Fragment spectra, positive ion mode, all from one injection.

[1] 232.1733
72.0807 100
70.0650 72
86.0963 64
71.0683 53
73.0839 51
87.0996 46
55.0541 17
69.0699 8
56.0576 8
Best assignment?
[M+H]+ of C11H22N2O3; a weak lead is ValylIsoleucine, CCC(C)C(NC(=O)C(N)C(C)C)C(=O)O or something close to it. Class: Carboxylic acids and derivatives. What was isolated is the M+1 isotope of that ion. Elutes at 4.4 min. Collision energy 50.

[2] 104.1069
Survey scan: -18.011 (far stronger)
104.1069 100 C5H14NO+ precursor
60.0807 29 C3H10N+ protonated trimethylamine
56.0494 10 C3H6N+
45.0334 10 C2H5O+
61.0106 9
58.0651 4 C3H8N+ dimethyliminium
42.0337 1 C2H4N+
Best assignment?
[M]+ of C5H14NO, probably Choline, C[N+](C)(C)CCO. Class: Organonitrogen compounds. Elutes at 4.3 min. Collision energy 50.
Structure candidates for C5H14NO [M]+, most likely first: Choline, C[N+](C)(C)CCO 0.89; none of these 0.11

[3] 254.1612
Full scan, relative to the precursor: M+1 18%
195.1127 100 C10H15N2O2+
70.0650 30 C4H8N+
254.1612 27 C11H20N5O2+ precursor
167.1179 26 C9H15N2O+
125.0709 24 C6H9N2O+
98.0599 20 C5H8NO+
194.1288 8 C10H16N3O+
Identity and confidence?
[M+H]+ of C11H19N5O2; a weak lead is Verpacamide A, NC(N)=NCCCC1NC(=O)C2CCCN2C1=O or something close to it. Class: Carboxylic acids and derivatives. Elutes at 4.3 min. Collision energy 50.
Structure candidates for C11H19N5O2 [M+H]+, most likely first: Verpacamide A, NC(N)=NCCCC1NC(=O)C2CCCN2C1=O 0.66; none of these 0.34

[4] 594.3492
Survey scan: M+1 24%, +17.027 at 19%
70.0651 100 C4H8N+
116.0704 24 C5H10NO2+
120.0811 23 C8H10N+
263.1399 17
489.3604 13
308.9382 13
Which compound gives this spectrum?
Tentative composition C29H48N5O8+. This scan alone may not settle the call. Elutes at 4.4 min. Collision energy 50.

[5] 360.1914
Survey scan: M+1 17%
70.0650 100 C4H8N+
263.1390 12 C14H19N2O3+
217.1334 10 C13H17N2O+
120.0806 9 C8H10N+
116.0705 6 C5H10NO2+
Annotation?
Likely Pro-Pro-Phe, O=C(O)C(Cc1ccccc1)NC(=O)C1CCCN1C(=O)C1CCCN1 or a close isomer (C19H25N3O4, [M+H]+). Class: Polypeptides. Elutes at 4.3 min. Collision energy 50.
Structure candidates for C19H25N3O4 [M+H]+, most likely first: Pro-Pro-Phe, O=C(O)C(Cc1ccccc1)NC(=O)C1CCCN1C(=O)C1CCCN1 0.73; none of these 0.27

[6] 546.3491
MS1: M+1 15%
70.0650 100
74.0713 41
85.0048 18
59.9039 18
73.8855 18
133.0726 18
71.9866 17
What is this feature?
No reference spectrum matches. Formula: undetermined. Fragments with one fitting formula: 74.0713 C2H8N3+, 70.0650 C4H8N+. Elutes at 4.3 min. Collision energy 50.

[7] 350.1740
173.1285 100 C8H17N2O2+
72.0807 89 C4H10N+
74.0600 34 C3H8NO+
101.0709 30 C4H9N2O+
128.1069 18 C7H14NO+
56.0494 15 C3H6N+
172.2014 9
75.9106 9
Annotation?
[M+H]+ of C14H27N3O5S; a weak lead is Thr-Val-Met, CSCCC(NC(=O)C(NC(=O)C(N)C(C)O)C(C)C)C(=O)O or something close to it. Class: Carboxylic acids and derivatives. Elutes at 4.4 min. Collision energy 50.
Structure candidates for C14H27N3O5S [M+H]+, most likely first: Thr-Val-Met, CSCCC(NC(=O)C(NC(=O)C(N)C(C)O)C(C)C)C(=O)O 0.66; Val-Thr-Met, CSCCC(NC(=O)C(NC(=O)C(N)C(C)C)C(C)O)C(=O)O 0.05; none of these 0.29

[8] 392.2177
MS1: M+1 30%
136.0757 100 C8H10NO+
70.0649 68 C4H8N+
86.0963 51 C5H12N+
116.0705 45 C5H10NO2+
249.1605 13 C14H21N2O2+
91.0542 13 C7H7+
119.0494 10 C8H7O+
182.9092 8
142.0756 7
112.9707 7
What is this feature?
[M+H]+ of C20H29N3O5; a weak lead is Tyr-Ile-Pro, CCC(C)C(NC(=O)C(N)Cc1ccc(O)cc1)C(=O)N1CCCC1C(=O)O or something close to it. Elutes at 4.3 min. Collision energy 50.
Structure candidates for C20H29N3O5 [M+H]+, most likely first: Tyr-Ile-Pro, CCC(C)C(NC(=O)C(N)Cc1ccc(O)cc1)C(=O)N1CCCC1C(=O)O 0.25; Tyr-Leu-Pro, CC(C)CC(NC(=O)C(N)Cc1ccc(O)cc1)C(=O)N1CCCC1C(=O)O 0.05; Leu-Tyr-Pro, CC(C)CC(N)C(=O)NC(Cc1ccc(O)cc1)C(=O)N1CCCC1C(=O)O 0.03; Ile-Tyr-Pro, CCC(C)C(N)C(=O)NC(Cc1ccc(O)cc1)C(=O)N1CCCC1C(=O)O 0.03; none of these 0.64

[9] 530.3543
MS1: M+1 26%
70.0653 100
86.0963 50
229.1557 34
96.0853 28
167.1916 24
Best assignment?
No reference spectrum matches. Formula: undetermined. Fragments with one fitting formula: 86.0963 C5H12N+, 70.0653 C4H8N+. Elutes at 4.4 min. Collision energy 50.

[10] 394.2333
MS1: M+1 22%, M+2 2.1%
86.0963 100 C5H12N+
72.0807 77 C4H10N+
185.1647 32 C10H21N2O+
136.0757 8 C8H10NO+
55.0541 6 C4H7+
165.0538 5 C9H9O3+
Which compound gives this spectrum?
[M+H]+ of C20H31N3O5; a weak lead is Leu-Val-Tyr, CC(C)CC(N)C(=O)NC(C(=O)NC(Cc1ccc(O)cc1)C(=O)O)C(C)C or something close to it. Class: Polypeptides. Elutes at 4.3 min. Collision energy 50.
Structure candidates for C20H31N3O5 [M+H]+, most likely first: Leu-Val-Tyr, CC(C)CC(N)C(=O)NC(C(=O)NC(Cc1ccc(O)cc1)C(=O)O)C(C)C 0.41; Ile-Val-Tyr, CCC(C)C(N)C(=O)NC(C(=O)NC(Cc1ccc(O)cc1)C(=O)O)C(C)C 0.12; none of these 0.47

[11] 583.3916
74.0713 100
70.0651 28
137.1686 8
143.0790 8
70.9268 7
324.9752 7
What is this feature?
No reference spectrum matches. Formula: undetermined. Fragments with one fitting formula: 74.0713 C2H8N3+, 70.0651 C4H8N+. The spectrum may be mixed. Elutes at 4.3 min. Collision energy 50.

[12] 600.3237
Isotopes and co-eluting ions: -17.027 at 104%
70.0648 100 C4H8N+
229.1558 29
224.7903 18
70.0608 16
305.3556 16
Annotation?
Tentative composition C27H46N5O10+. This scan alone may not settle the call. Elutes at 4.3 min. Collision energy 50.

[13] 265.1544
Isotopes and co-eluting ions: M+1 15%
72.0807 100 C4H10N+
120.0807 18 C8H10N+
55.0541 17 C4H7+
166.0858 5 C9H12NO2+
What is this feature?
Likely Valylphenylalanine, CC(C)C(N)C(=O)NC(Cc1ccccc1)C(=O)O or a close isomer (C14H20N2O3, [M+H]+). Class: Carboxylic acids and derivatives. Elutes at 4.3 min. Collision energy 50.
Structure candidates for C14H20N2O3 [M+H]+, most likely first: Valylphenylalanine, CC(C)C(N)C(=O)NC(Cc1ccccc1)C(=O)O 0.44; none of these 0.56

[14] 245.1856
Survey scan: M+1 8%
86.0963 100 C5H12N+
70.0650 11 C4H8N+
69.0697 9 C5H9+
What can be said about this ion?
[M+H]+ of C12H24N2O3; a weak lead is H-Leu-Ile-OH, CCC(C)C(NC(=O)C(N)CC(C)C)C(=O)O or something close to it. Elutes at 4.4 min. Collision energy 50.

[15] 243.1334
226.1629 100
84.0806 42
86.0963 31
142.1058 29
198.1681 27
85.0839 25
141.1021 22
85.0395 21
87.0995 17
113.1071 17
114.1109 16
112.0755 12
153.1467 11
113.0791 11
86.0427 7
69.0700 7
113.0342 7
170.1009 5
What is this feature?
Composition C11H19N2O4+; not identified further. This scan alone may not settle the call. Much of the strong signal is not assigned to this ion. The spectrum may be mixed. Elutes at 4.3 min. Collision energy 50.

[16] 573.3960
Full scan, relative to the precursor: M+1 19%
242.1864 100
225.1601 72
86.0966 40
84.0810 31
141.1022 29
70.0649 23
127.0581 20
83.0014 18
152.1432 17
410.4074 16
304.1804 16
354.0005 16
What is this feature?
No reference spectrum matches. Ranked ion formulas (unconfirmed): C27H53N6O7+ (74% of fragment height). Fragments with one fitting formula: 152.1432 C10H18N+, 141.1022 C7H13N2O+, 86.0966 C5H12N+, 84.0810 C5H10N+, 70.0649 C4H8N+. Elutes at 4.3 min. Collision energy 50.

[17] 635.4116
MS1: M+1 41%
242.1864 100 C12H24N3O2+
86.0963 79 C5H12N+
225.1596 79 C12H21N2O2+
185.1643 51 C10H21N2O+
72.0808 45 C4H10N+
84.0808 31 C5H10N+
197.1652 21 C11H21N2O+
70.0652 16 C4H8N+
85.0397 12 C3H5N2O+
183.9895 11
303.1152 10
152.1428 10 C10H18N+
219.7873 9
What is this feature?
Tentative composition C32H55N6O7+. Elutes at 4.4 min. Collision energy 50.

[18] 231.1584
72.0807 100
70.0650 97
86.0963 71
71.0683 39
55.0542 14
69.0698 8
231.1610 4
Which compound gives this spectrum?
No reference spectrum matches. Formula: undetermined. Fragments with one fitting formula: 86.0963 C5H12N+, 72.0807 C4H10N+, 70.0650 C4H8N+, 69.0698 C5H9+, 55.0542 C4H7+. The spectrum may be mixed. Elutes at 4.4 min. Collision energy 50.

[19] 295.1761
136.0756 100 C8H10NO+
91.0541 38 C7H7+
119.0491 24 C8H7O+
95.0603 17 C5H7N2+
86.0964 11 C5H12N+
110.0711 8 C5H8N3+
Identity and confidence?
Tentative composition C14H23N4O3+. The spectrum may be mixed. Elutes at 4.3 min. Collision energy 50.

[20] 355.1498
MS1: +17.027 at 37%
70.0650 100 C4H8N+
166.0862 97 C9H12NO2+
97.0284 81 C5H5O2+
210.0760 77 C10H12NO4+
120.0808 20 C8H10N+
113.0238 17 C5H5O3+
69.0335 13 C4H5O+
311.1616 12
164.0706 11 C9H10NO2+
138.0914 11 C8H12NO+
265.1544 9 C14H21N2O3+
What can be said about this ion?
Ion C16H23N2O7+, likely [M+H]+ of C16H22N2O7; structure open. Class: Carboxylic acids and derivatives. Elutes at 4.3 min. Collision energy 50.

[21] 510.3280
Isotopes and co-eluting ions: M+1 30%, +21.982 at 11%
70.0650 100 C4H8N+
213.1232 56 C10H17N2O3+
72.0806 51 C4H10N+
116.0705 20 C5H10NO2+
171.1488 11 C9H19N2O+
199.1438 11 C10H19N2O2+
Which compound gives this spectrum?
[M+H]+ of C25H43N5O6; a weak lead is CC(C)C(N)C(=O)NC(C(=O)NC(C(=O)N1CCCC1C(=O)N1CCCC1C(=O)O)C(C)C)C(C)C or something close to it. Class: Polypeptides. Elutes at 4.3 min. Collision energy 50.
Structure candidates for C25H43N5O6 [M+H]+, most likely first: CC(C)C(N)C(=O)NC(C(=O)NC(C(=O)N1CCCC1C(=O)N1CCCC1C(=O)O)C(C)C)C(C)C 0.47; none of these 0.53

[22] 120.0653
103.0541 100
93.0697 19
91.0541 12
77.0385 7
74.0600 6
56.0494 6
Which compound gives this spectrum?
Composition C4H10NO3+; not identified further. The spectrum may be mixed. Elutes at 4.3 min. Collision energy 50.

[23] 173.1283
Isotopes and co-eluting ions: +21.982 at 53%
86.0963 100 C5H12N+
60.0443 97 C2H6NO+
128.1069 95 C7H14NO+
44.0494 55 C2H6N+
69.0699 44 C5H9+
87.0550 42 C3H7N2O+
110.0967 32 C7H12N+
70.0287 23 C3H4NO+
56.0495 21 C3H6N+
112.1122 14 C7H14N+
72.0807 12 C4H10N+
55.0543 12 C4H7+
41.0386 12 C3H5+
84.0443 11 C4H6NO+
58.0651 11 C3H8N+
108.0811 11 C7H10N+
68.0494 10 C4H6N+
100.1116 9 C6H14N+
Identity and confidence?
Ion C8H17N2O2+, likely [M+H]+ of C8H16N2O2; structure open. Elutes at 4.3 min. Collision energy 50.

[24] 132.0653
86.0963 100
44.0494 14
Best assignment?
Tentative composition C5H10NO3+. Much of the strong signal is not assigned to this ion. The spectrum may be mixed. Elutes at 4.4 min. Collision energy 50.

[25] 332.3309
91.0541 100 C7H7+
86.0963 100 C5H12N+
173.1283 65
332.3309 40 C23H42N+ precursor
58.0650 39 C3H8N+
60.0443 23
240.2685 21 C16H34N+
187.1441 19
74.0598 10
128.1066 9
69.0698 8 C5H9+
87.0554 8
72.0806 7 C4H10N+
101.0709 7
Annotation?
Likely Benzyl-dimethyl-tetradecylammonium, CCCCCCCCCCCCCC[N+](C)(C)Cc1ccccc1 or a close isomer (C23H42N, [M]+). Class: Benzene and substituted derivatives. The spectrum may be mixed. Elutes at 4.3 min. Collision energy 50.
Structure candidates for C23H42N [M]+, most likely first: Benzyl-dimethyl-tetradecylammonium, CCCCCCCCCCCCCC[N+](C)(C)Cc1ccccc1 0.79; benzyl-dodecyl-diethylazanium, CCCCCCCCCCCC[N+](CC)(CC)Cc1ccccc1 0.07; none of these 0.14

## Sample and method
Instrument: Thermo Orbitrap Exploris 240
Sample: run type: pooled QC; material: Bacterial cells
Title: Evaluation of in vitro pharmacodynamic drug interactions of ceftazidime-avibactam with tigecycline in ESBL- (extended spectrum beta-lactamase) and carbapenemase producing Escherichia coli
